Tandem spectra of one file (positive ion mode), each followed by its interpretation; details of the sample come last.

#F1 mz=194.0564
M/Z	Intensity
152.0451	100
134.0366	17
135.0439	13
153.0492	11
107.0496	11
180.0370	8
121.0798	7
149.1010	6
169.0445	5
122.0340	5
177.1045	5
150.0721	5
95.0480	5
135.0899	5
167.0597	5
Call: Losses from the precursor: C2H2O to 152.0451, C2H4O2 to 134.0366. Formula candidates: C8H8N3O3+, score 0.29. tR 0.7 min.

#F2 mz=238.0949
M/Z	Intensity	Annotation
178.0713	100	C7H8N5O+ loss of C2H4O2
153.0443	19
179.0757	17
135.0346	16
161.0399	10
136.0572	10
132.0845	9
110.0331	8	C4H4N3O+
105.0730	7
164.0518	7
192.0939	7
113.0731	6
179.0413	6
155.0489	6
221.1069	6
206.9591	5
153.0788	5
154.0424	5
Call: C9H12N5O3+; most likely C9H11N5O3 as [M+H]+. No structure assigned. A better scan would help confirm this. Estimated probability 0.81. tR 0.8 min.

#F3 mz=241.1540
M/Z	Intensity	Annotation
197.1281	100	C10H17N2O2+ loss of C2H4O
179.1182	79	C10H15N2O+ loss of C2H6O2
241.1555	16	C12H21N2O3+ (precursor)
151.1255	16
180.1194	15
139.1266	12
179.1551	10	C11H19N2+ loss of CH2O3
198.1330	9
140.0582	6
198.1075	6
152.1294	6
140.1260	5
225.1567	5
180.1503	4
Call: C12H21N2O3+; most likely C12H20N2O3 as [M+H]+. No structure assigned. Estimated probability 0.77. tR 2.8 min.

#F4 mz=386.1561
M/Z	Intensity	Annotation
245.1391	100	C12H21O5+
227.1223	23
189.1140	19
107.0833	15
327.0743	15
153.0948	14
296.1749	11
125.0923	10
135.0852	10
156.1003	10	C8H14NO2+
196.1438	9
214.1447	8	C11H20NO3+
230.0948	8
288.1703	8
325.1006	8
246.1421	8
334.1365	8
260.1391	7	C12H23NO3P+
Call: A weak lead: LPE 9:1;O2, C14H28NO9P, [M+H]+. A better scan would help confirm this. Estimated probability 0.74. tR 2.9 min.

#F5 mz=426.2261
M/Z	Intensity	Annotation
184.0717	100	C5H15NO4P+
104.1044	21
129.0976	14
185.0495	13
185.0789	11	C9H13O4+
256.1423	11
124.9991	10	C2H6O4P+
411.2393	10
256.1905	9	C14H26NO3+
121.0640	9	C8H9O+
409.8995	9
182.0864	8
209.1435	8
101.0637	8
183.0841	8
120.0689	7
424.1816	7
243.1580	7	C13H23O4+
Call: C18H37NO8P+; most likely C18H36NO8P as [M+H]+. No structure assigned. Class: Glycerophospholipids. A better scan would help confirm this. Estimated probability 0.76. tR 3.2 min.
Candidates for C18H36NO8P [M+H]+, with the chance of each: PC(5:0/5:0), CCCCC(=O)OCC(COP(=O)([O-])OCC[N+](C)(C)C)OC(=O)CCCC 7%; not listed 93%

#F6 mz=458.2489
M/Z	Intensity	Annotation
184.0738	100
104.1068	18	C5H14NO+
426.2272	14	C18H37NO8P+ loss of CH4O
408.2172	5	C18H35NO7P+ loss of CH6O2
243.1586	5	C13H23O4+
258.1155	4
Call: Ion formula probably C19H41NO9P+. Estimated probability 0.51. tR 3.5 min.

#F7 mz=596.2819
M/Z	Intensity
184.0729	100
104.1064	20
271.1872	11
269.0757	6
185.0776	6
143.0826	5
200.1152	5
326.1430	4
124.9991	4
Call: By mass alone: 104.1064 C5H14NO+. Commonly read as 104.1064 (choline), though other structures fit. Formula candidates: C31H43NNaO9+, score 0.09. tR 3.7 min.

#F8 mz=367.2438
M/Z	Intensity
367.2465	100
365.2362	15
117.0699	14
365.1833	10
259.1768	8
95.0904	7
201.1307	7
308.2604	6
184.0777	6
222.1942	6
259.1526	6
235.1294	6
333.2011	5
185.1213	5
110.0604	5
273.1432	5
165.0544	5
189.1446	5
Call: Ion formula probably C19H36NaO5+. This ion alone may not settle the call. tR 5.1 min.

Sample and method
Source given for the study: animalia
Instrument: maXis
Preparation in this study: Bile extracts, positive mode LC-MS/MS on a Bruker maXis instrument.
Material: bile
Method: positive mode LC-MS/MS, maXis
Data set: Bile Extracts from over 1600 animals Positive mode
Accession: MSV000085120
